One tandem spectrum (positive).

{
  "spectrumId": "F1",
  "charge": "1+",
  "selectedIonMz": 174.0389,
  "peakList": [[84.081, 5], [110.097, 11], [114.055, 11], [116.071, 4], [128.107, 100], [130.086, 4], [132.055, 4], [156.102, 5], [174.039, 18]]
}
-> Ion formula C5H5N5NaO+; adduct and structure open. This ion alone may not settle the call. Some main peaks are unassigned, so the spectrum may be mixed. tR 34 s.

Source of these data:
Sample origin: Mus musculus
Mass spectrometer: Q Exactive
Preparation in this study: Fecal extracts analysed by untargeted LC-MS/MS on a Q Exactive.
Treatment: vehicle
Medium: high-fat diet
Material: feces
Project: BSH diet mouse fecal QE
Tags: bile, bile salt hydrolase, diet, fecal
MassIVE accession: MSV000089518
